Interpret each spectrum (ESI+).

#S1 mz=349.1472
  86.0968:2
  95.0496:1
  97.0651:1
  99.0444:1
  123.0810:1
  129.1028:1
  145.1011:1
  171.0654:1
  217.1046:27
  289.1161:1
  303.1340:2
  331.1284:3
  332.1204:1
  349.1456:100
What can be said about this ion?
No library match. No confident formula. Neutral losses: C5H8O4 to 217.1046. By mass alone: 99.0444 C5H7O2+, 86.0968 C5H12N+. Elutes at 136 s.

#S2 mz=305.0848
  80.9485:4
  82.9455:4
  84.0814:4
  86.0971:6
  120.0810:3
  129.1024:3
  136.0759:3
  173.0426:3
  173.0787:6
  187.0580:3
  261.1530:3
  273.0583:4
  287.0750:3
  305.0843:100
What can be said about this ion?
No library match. No confident formula. Neutral losses: H2O to 287.0750, C5H8O4 to 173.0426. By mass alone: 86.0971 C5H12N+, 84.0814 C5H10N+. Elutes at 39 s.

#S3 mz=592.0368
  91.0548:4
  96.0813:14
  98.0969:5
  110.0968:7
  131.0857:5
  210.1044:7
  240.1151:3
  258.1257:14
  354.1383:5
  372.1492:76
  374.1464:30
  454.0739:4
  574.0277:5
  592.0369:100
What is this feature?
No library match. No confident formula. By mass alone: 131.0857 C10H11+, 110.0968 C7H12N+, 98.0969 C6H12N+, 96.0813 C6H10N+. Elutes at 546 s.

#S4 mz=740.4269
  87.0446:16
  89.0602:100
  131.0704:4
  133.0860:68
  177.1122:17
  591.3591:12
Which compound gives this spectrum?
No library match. No confident formula. By mass alone: 89.0602 C4H9O2+, 87.0446 C4H7O2+. Elutes at 271 s.

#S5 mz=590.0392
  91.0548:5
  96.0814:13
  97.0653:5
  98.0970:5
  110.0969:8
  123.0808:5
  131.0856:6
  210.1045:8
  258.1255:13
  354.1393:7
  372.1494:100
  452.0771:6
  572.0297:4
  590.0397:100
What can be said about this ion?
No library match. No confident formula. By mass alone: 131.0856 C10H11+, 110.0969 C7H12N+, 98.0970 C6H12N+, 97.0653 C6H9O+, 96.0814 C6H10N+. Elutes at 546 s.

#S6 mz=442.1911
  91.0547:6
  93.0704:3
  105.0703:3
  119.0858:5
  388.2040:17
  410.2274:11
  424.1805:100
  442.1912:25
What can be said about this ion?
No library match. Tentative formulas, best first: C23H34Cl2NO3+, score 0.11. By mass alone: 91.0547 C7H7+. Elutes at 390 s.

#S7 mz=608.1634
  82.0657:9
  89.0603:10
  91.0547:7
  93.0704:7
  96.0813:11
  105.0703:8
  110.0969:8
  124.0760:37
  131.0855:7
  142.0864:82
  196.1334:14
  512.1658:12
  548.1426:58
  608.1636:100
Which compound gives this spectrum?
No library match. No confident formula. By mass alone: 142.0864 C7H12NO2+, 131.0855 C10H11+, 124.0760 C7H10NO+, 110.0969 C7H12N+, 105.0703 C8H9+, 96.0813 C6H10N+, 93.0704 C7H9+, 91.0547 C7H7+, 89.0603 C4H9O2+, 82.0657 C5H8N+. Elutes at 562 s.

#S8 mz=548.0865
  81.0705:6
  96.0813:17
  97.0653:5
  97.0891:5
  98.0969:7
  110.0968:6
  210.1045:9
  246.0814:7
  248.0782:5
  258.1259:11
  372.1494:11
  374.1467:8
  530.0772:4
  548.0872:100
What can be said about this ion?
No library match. No confident formula. Neutral losses: H2O to 530.0772. By mass alone: 110.0968 C7H12N+, 98.0969 C6H12N+, 97.0653 C6H9O+, 96.0813 C6H10N+, 81.0705 C6H9+. Elutes at 537 s.

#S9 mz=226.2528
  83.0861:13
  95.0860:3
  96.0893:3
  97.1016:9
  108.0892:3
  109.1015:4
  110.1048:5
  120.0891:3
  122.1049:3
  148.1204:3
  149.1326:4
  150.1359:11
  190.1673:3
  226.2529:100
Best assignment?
Ion formula C15H32N+; adduct and structure open. Elutes at 580 s.

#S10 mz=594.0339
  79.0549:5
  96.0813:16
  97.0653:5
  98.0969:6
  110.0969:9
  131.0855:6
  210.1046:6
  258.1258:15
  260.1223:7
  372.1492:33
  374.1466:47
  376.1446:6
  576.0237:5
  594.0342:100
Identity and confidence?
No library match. No confident formula. By mass alone: 131.0855 C10H11+, 110.0969 C7H12N+, 98.0969 C6H12N+, 97.0653 C6H9O+, 96.0813 C6H10N+, 79.0549 C6H7+. Elutes at 572 s.

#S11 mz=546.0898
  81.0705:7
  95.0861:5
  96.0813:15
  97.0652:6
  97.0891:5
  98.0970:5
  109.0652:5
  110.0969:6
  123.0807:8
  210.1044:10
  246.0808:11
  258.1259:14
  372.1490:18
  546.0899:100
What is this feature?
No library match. No confident formula. By mass alone: 110.0969 C7H12N+, 109.0652 C7H9O+, 98.0970 C6H12N+, 97.0652 C6H9O+, 96.0813 C6H10N+, 95.0861 C7H11+, 81.0705 C6H9+. Elutes at 540 s.

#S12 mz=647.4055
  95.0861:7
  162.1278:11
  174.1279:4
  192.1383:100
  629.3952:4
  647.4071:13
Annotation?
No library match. Tentative formulas, best first: C39H55N2O6+, score 0.77. Top candidate: [M+H]+ of C39H54N2O6. If C39H55N2O6+: main product ions: 629.3952 C39H53N2O5+, 192.1383 C12H18NO+, 174.1279 C12H16N+, 162.1278 C11H16N+, 95.0861 C7H11+. Elutes at 491 s.

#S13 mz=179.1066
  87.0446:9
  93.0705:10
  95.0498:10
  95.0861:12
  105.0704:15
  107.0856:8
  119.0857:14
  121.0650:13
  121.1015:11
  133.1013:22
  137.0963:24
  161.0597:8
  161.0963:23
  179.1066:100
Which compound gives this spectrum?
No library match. No confident formula. Neutral losses: H2O to 161.0963, C2H4O2 to 119.0857. By mass alone: 121.0650 C8H9O+, 119.0857 C9H11+, 107.0856 C8H11+, 105.0704 C8H9+, 95.0861 C7H11+, 95.0498 C6H7O+, 93.0705 C7H9+, 87.0446 C4H7O2+. Elutes at 100 s.

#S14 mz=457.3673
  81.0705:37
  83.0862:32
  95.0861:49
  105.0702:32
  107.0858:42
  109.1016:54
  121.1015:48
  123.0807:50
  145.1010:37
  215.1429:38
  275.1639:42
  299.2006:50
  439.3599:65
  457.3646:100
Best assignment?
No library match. No confident formula. By mass alone: 109.1016 C8H13+, 107.0858 C8H11+, 105.0702 C8H9+, 95.0861 C7H11+, 83.0862 C6H11+, 81.0705 C6H9+. Elutes at 665 s.

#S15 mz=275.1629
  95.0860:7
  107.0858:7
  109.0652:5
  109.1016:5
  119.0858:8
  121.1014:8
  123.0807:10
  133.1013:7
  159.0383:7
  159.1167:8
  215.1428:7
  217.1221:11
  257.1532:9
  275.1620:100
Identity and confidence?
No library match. No confident formula. Neutral losses: H2O to 257.1532, C2H4O2 to 215.1428. By mass alone: 119.0858 C9H11+, 109.1016 C8H13+, 109.0652 C7H9O+, 107.0858 C8H11+, 95.0860 C7H11+. Elutes at 523 s.

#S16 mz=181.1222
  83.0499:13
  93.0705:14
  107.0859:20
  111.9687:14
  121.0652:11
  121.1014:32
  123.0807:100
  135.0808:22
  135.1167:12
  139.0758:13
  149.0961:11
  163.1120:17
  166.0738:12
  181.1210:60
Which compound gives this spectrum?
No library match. Tentative formulas, best first: C11H17O2+, score 0.93. If C11H17O2+: peaks explained: 163.1120 C11H15O+, 139.0758 C8H11O2+, 121.0652 C8H9O+, 107.0859 C8H11+, 93.0705 C7H9+, 83.0499 C5H7O+. Neutral losses: H2O to 163.1120, C3H6 to 139.0758. Elutes at 94 s.

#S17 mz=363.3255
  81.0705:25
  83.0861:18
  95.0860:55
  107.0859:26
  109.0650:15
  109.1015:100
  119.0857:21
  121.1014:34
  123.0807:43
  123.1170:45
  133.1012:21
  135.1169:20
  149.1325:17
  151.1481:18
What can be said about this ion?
Ion C24H43O2+, likely [M+H]+ of C24H42O2; structure open. (p = 0.76). Elutes at 646 s.
Annotated peaks: 81.0705 C6H9+; 83.0861 C6H11+; 95.0860 C7H11+; 107.0859 C8H11+; 109.0650 C7H9O+; 109.1015 C8H13+; 119.0857 C9H11+; 123.1170 C9H15+; 149.1325 C11H17+; 151.1481 C11H19+

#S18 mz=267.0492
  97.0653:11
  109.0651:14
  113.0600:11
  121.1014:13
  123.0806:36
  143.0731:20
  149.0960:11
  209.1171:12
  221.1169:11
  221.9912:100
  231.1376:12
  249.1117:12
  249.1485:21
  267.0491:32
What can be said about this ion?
Ion C12H16BrN2+, likely [M+H]+ of C12H15BrN2; structure open. Elutes at 316 s.

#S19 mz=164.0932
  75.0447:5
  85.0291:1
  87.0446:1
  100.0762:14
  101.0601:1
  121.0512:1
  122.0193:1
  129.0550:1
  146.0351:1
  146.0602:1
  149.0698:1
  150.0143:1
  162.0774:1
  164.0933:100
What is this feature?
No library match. No confident formula. By mass alone: 162.0774 C7H8N5+, 121.0512 C5H5N4+, 101.0601 C5H9O2+, 100.0762 C5H10NO+, 87.0446 C4H7O2+, 75.0447 C3H7O2+. Elutes at 57 s.

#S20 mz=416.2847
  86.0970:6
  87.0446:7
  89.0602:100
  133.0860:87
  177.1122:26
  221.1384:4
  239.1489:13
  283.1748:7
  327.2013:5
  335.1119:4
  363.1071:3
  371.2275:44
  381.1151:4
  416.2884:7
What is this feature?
Ion C18H42NO9+, likely [M+NH4]+ of C18H38O9; structure open. (p = 0.82). Elutes at 195 s.
Annotated peaks: 87.0446 C4H7O2+; 89.0602 C4H9O2+; 177.1122 C8H17O4+; 239.1489 C10H23O6+; 327.2013 C14H31O8+; 371.2275 C16H35O9+; 416.2884 precursor
Possible structures for C18H38O9 [M+NH4]+ (probability): 41% 3,6,9,12,15,18,21,24-octaoxahexacosan-1-ol, CCOCCOCCOCCOCCOCCOCCOCCOCCO; 59% other

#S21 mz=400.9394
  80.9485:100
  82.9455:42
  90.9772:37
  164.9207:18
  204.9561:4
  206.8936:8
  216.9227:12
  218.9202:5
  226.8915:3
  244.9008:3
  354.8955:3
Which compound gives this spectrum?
Likely inorganic or metal-containing ion. (p = 0.80). Elutes at 34 s.

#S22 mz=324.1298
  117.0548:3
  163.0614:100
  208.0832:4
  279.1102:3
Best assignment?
Ion C13H18N5O5+, likely [M+H]+ of C13H17N5O5; structure open. (p = 0.87). Elutes at 89 s.

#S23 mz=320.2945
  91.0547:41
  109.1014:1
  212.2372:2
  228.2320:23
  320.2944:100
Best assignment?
Ion C21H38NO+, likely [M]+ of C21H38NO; structure open. Likely class: Benzene and substituted derivatives. (p = 0.90). Elutes at 460 s.
Annotated peaks: 91.0547 C7H7+; 212.2372 C14H30N+; 228.2320 C14H30NO+; 320.2944 precursor
Possible structures for C21H38NO [M]+ (probability): 48% benzyl-(12-hydroxydodecyl)-dimethylazanium, C[N+](C)(CCCCCCCCCCCCO)Cc1ccccc1; 12% benzyl-(2-hydroxydodecyl)-dimethylazanium, CCCCCCCCCCC(O)C[N+](C)(C)Cc1ccccc1; 10% benzyl-(11-hydroxydodecyl)-dimethylazanium, CC(O)CCCCCCCCCC[N+](C)(C)Cc1ccccc1; 30% other

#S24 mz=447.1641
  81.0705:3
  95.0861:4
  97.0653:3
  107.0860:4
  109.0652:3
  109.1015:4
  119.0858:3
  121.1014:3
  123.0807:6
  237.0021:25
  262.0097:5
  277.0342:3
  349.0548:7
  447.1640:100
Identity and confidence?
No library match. No confident formula. By mass alone: 119.0858 C9H11+, 109.1015 C8H13+, 109.0652 C7H9O+, 107.0860 C8H11+, 97.0653 C6H9O+, 95.0861 C7H11+, 81.0705 C6H9+. Elutes at 504 s.

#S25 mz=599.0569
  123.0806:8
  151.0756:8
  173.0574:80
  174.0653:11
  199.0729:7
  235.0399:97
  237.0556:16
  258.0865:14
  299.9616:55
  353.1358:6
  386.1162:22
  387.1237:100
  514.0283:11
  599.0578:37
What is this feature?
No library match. No confident formula. By mass alone: 151.0756 C9H11O2+. Elutes at 519 s.

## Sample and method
Source given for the study: environmental samples
MS platform: Q Exactive
Material: seawater dissolved organic matter
Method: positive mode
Extract: PPL solid-phase extraction
Data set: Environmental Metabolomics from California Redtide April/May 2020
